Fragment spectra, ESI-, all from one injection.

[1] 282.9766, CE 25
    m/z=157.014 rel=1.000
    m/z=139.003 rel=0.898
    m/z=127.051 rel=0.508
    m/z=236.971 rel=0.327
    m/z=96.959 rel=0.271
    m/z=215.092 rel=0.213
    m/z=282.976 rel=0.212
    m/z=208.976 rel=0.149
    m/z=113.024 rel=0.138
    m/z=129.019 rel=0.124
Ion formula probably C7H7O10S-. Confidence 0.69.
Annotated peaks: m/z 96.959 HO4S- (loss of C7H6O6); m/z 113.024 C5H5O3- (loss of C2H2O7S); m/z 129.019 C5H5O4- (loss of C2H2O6S); m/z 157.014 C6H5O5- (loss of CH2O5S); m/z 208.976 C5H5O7S- (loss of C2H2O3); m/z 236.971 C6H5O8S- (loss of CH2O2); m/z 282.976 C7H7O10S- (precursor)

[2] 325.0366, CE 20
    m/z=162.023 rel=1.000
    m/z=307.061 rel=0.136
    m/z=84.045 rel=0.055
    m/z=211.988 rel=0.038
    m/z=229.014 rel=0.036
By mass alone: 84.045 C4H6NO-. Tentative formulas, best first: C11H10N4O6P- 0.08.

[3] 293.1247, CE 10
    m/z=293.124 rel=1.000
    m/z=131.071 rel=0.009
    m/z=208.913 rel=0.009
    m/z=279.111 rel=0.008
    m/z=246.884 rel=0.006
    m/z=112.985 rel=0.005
C12H21O8-; most likely C12H22O8 as [M-H]-. No structure assigned.

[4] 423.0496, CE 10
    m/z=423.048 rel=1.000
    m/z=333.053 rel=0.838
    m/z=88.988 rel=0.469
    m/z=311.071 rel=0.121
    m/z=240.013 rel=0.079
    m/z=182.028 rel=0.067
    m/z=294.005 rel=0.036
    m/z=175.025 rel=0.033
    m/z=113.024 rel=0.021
Tentative formulas, best first: C21H15N2O4S2- 0.16; C17H15N2O9S- 0.10.

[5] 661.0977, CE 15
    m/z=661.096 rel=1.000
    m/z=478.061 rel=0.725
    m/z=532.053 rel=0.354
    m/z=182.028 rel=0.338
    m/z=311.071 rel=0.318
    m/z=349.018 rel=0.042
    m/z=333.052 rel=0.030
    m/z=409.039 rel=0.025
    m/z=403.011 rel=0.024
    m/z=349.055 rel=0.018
Mass differences fit C5H7NO3 to 532.053. Tentative formulas, best first: C29H26O16P- 0.32.

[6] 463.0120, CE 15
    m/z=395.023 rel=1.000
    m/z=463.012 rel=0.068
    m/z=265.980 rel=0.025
Tentative formulas, best first: C14H11N2O16- 0.64; C15H15N2O11S2- 0.12. The first would be C14H12N2O16 as [M-H]-.

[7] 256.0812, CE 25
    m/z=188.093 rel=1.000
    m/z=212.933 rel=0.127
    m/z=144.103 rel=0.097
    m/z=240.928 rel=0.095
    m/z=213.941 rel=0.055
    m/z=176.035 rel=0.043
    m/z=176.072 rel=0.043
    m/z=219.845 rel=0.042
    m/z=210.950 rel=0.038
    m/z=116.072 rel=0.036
Tentative formulas, best first: C11H14NO6- 0.40.

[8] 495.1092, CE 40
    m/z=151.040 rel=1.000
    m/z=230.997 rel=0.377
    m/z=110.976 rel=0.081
Tentative formulas, best first: C21H23N2O10S- 0.21.

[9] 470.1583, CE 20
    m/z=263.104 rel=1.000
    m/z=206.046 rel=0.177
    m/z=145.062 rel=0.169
Tentative formulas, best first: C23H24N3O8- 0.11.

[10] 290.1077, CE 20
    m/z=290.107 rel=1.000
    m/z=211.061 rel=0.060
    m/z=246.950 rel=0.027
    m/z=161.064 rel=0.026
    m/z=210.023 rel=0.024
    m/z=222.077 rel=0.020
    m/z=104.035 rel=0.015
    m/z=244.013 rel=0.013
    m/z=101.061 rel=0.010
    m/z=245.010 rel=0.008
Mass differences fit C5H7NO3 to 161.064. By mass alone: 104.035 C3H6NO3-.

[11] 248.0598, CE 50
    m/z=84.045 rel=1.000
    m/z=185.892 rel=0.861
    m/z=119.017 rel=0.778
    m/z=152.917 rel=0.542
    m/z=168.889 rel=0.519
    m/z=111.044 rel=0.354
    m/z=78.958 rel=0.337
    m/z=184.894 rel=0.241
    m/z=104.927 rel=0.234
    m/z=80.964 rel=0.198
C9H14NO5S-; most likely C9H15NO5S as [M-H]-. No structure assigned. Some main peaks are unassigned, so the spectrum may be mixed.

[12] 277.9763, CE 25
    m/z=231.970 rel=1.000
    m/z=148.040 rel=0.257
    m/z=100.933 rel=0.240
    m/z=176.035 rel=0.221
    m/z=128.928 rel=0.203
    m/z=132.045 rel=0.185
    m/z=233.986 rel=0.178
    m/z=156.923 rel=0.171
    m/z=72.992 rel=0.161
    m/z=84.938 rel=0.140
Likely iron adduct ion: FeC10H8NO5-. Confidence 0.63.

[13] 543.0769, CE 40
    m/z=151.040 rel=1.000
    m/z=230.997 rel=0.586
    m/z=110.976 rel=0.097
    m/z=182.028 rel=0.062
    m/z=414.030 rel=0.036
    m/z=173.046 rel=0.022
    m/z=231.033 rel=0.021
Tentative formulas, best first: C21H23N2O11S2- 0.33.

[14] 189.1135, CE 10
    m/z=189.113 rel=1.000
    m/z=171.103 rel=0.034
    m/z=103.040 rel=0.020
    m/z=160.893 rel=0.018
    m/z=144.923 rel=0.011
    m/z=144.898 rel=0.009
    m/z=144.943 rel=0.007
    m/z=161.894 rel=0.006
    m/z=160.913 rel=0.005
C9H17O4-; most likely C9H18O4 as [M-H]-. No structure assigned.

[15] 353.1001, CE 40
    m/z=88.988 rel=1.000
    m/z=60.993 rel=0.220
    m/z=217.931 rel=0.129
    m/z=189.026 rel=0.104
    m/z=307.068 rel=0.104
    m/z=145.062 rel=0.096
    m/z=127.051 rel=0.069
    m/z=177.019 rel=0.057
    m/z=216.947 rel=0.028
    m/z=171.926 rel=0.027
Tentative formulas, best first: C15H17N2O8- 0.65. The first would be C15H18N2O8 as [M-H]-. If C15H17N2O8-: assigned ions: 177.019 C9H5O4-, 145.062 C5H9N2O3-, 127.051 C5H7N2O2-, 88.988 C2HO4-, 60.993 CHO3-.

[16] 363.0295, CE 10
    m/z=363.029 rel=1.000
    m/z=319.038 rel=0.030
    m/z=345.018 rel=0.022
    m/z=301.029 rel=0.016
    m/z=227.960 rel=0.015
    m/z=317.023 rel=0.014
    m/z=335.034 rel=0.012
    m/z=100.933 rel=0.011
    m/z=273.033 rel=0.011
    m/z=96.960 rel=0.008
Mass differences fit H2O to 345.018, CO to 335.034, CO2 to 319.038, CH2O2 to 317.023. Tentative formulas, best first: C15H11N2O7S- 0.86. If C15H11N2O7S-: main product ions: 345.018 C15H9N2O6S-, 335.034 C14H11N2O6S-, 319.038 C14H11N2O5S-, 317.023 C14H9N2O5S-, 301.029 C14H9N2O4S-, 273.033 C13H9N2O3S-, 96.960 HO4S-.

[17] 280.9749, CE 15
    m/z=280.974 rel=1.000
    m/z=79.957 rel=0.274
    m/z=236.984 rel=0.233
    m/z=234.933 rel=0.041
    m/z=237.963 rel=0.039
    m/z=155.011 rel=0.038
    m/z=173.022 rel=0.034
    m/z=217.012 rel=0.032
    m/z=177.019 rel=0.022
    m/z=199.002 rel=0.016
Mass differences fit CO2 to 236.984, C2H6O to 234.933.

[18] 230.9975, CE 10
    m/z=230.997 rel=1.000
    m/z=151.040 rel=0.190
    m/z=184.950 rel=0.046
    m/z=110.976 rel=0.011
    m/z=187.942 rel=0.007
C8H7O6S-; most likely C8H8O6S as [M-H]-. No structure assigned. Confidence 0.73.
Annotated peaks: m/z 110.976 CH3O4S- (loss of C7H4O2); m/z 151.040 C8H7O3- (loss of SO3); m/z 230.997 C8H7O6S- (precursor)

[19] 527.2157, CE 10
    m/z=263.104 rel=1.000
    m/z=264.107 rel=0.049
Ion formula probably C26H31N4O8-. Confidence 0.66.
Annotated peaks: m/z 263.104 C13H15N2O4-

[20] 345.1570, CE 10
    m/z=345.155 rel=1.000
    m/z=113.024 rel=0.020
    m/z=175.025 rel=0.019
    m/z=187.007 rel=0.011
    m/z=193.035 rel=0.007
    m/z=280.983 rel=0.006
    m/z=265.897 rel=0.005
Ion formula probably C16H25O8-. Confidence 0.70.
Annotated peaks: m/z 113.024 C5H5O3-; m/z 175.025 C6H7O6- (loss of C10H18O2); m/z 193.035 C6H9O7- (loss of C10H16O); m/z 345.155 C16H25O8- (precursor)

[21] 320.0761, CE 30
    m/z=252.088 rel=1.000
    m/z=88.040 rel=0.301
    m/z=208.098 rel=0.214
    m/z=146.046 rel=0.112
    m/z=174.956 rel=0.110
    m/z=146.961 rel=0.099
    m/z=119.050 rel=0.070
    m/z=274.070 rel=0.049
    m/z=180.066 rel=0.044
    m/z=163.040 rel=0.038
By mass alone: 88.040 C3H6NO2-. Tentative formulas, best first: C15H14NO7- 0.33.

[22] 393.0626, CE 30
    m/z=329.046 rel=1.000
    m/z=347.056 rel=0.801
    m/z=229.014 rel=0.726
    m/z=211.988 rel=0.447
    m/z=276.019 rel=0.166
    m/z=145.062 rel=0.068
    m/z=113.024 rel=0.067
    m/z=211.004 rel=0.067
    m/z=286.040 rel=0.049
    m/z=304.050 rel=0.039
Mass differences fit CH2O2 to 347.056, CH2O2 + H2O to 329.046. Tentative formulas, best first: C13H17N2O10S- 0.56; C15H19Cl2N2O6- 0.17. If C13H17N2O10S-: fragments: 347.056 C12H15N2O8S-, 329.046 C12H13N2O7S-, 286.040 C11H12NO6S-, 276.019 C9H10NO7S-, 211.988 C4H6NO7S-, 145.062 C5H9N2O3-, 113.024 C5H5O3-.

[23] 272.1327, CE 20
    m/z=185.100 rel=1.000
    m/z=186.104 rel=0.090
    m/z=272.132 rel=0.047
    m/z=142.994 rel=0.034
Ion formula probably C13H22NO3S-. Confidence 0.55.
Annotated peaks: m/z 185.100 C10H17OS- (loss of C3H5NO2); m/z 272.132 C13H22NO3S- (precursor)

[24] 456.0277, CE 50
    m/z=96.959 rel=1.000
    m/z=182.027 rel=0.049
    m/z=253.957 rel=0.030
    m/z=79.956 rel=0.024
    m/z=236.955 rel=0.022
Reads as inorganic or metal-containing ion. Confidence 0.80.

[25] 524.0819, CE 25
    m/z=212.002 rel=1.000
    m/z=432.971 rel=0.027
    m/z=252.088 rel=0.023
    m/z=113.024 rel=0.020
Tentative formulas, best first: C18H23NO15P- 0.23.

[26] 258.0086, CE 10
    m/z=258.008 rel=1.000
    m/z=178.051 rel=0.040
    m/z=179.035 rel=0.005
C9H8NO6S-; most likely C9H9NO6S as [M-H]-. No structure assigned. Confidence 0.85.
Annotated peaks: m/z 178.051 C9H8NO3- (loss of SO3); m/z 179.035 C9H7O4- (loss of HNO2S); m/z 258.008 C9H8NO6S- (precursor)

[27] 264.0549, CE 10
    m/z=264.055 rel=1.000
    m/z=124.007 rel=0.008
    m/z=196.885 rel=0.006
C9H14NO6S-; most likely C9H15NO6S as [M-H]-. No structure assigned. A better scan would help confirm this. Confidence 0.90.
Annotated peaks: m/z 124.007 C2H6NO3S- (loss of C7H8O3); m/z 264.055 C9H14NO6S- (precursor)

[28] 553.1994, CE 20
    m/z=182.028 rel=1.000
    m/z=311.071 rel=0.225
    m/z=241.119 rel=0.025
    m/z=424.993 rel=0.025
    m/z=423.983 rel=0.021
Tentative formulas, best first: C30H34O8P- 0.11.

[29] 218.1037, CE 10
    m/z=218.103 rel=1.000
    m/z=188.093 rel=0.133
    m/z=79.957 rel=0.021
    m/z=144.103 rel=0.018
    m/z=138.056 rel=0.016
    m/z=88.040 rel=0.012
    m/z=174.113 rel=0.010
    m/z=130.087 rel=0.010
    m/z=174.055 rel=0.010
Ion formula probably C9H16NO5-. Confidence 0.63.
Annotated peaks: m/z 88.040 C3H6NO2- (loss of C6H10O3); m/z 130.087 C6H12NO2- (loss of C3H4O3); m/z 138.056 C7H8NO2- (loss of C2H8O3); m/z 144.103 C7H14NO2- (loss of C2H2O3); m/z 174.113 C8H16NO3- (loss of CO2); m/z 188.093 C8H14NO4- (loss of CH2O); m/z 218.103 C9H16NO5- (precursor)

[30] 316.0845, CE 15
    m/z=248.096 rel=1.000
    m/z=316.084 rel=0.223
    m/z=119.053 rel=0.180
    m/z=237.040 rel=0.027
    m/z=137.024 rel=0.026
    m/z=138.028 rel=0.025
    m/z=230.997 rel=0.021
C11H19NNaO6S-; most likely C10H19NO4S as [M-H+HCOONa]-. No structure assigned. Another ion of the same compound would help confirm this. Confidence 0.79.
Annotated peaks: m/z 119.053 C5H11OS- (loss of C6H8NNaO5); m/z 248.096 C10H18NO4S- (loss of CHNaO2); m/z 316.084 C11H19NNaO6S- (precursor)

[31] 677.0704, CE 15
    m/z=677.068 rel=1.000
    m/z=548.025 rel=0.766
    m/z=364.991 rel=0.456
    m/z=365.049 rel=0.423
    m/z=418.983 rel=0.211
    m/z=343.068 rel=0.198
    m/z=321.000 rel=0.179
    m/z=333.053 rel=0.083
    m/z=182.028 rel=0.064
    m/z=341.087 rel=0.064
Mass differences fit C5H7NO3 to 548.025. Tentative formulas, best first: C32H22O15P- 0.15.

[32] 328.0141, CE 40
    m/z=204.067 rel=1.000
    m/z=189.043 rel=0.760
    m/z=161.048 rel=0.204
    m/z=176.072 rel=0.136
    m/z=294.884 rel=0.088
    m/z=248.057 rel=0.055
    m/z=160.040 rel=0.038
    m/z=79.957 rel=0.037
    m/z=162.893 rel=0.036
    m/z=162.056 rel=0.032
Tentative formulas, best first: C12H10NO8S- 0.73. If C12H10NO8S-: fragment formulas: 248.057 C12H10NO5-, 204.067 C11H10NO3-, 176.072 C10H10NO2-.

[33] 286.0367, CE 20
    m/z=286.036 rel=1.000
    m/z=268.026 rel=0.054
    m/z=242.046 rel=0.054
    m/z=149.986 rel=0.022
C14H8NO6-; most likely C14H9NO6 as [M-H]-. No structure assigned. Confidence 0.85.
Annotated peaks: m/z 242.046 C13H8NO4- (loss of CO2); m/z 286.036 C14H8NO6- (precursor)

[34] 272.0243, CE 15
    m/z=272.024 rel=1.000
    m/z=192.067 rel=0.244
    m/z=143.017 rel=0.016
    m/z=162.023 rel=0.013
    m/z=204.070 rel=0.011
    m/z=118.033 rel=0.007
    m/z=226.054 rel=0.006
Ion formula probably C10H10NO6S-. Confidence 0.57.
Annotated peaks: m/z 143.017 C6H7O2S- (loss of C4H3NO4); m/z 192.067 C10H10NO3- (loss of SO3); m/z 272.024 C10H10NO6S- (precursor)

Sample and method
Organism listed for the study: Homo sapiens
Project: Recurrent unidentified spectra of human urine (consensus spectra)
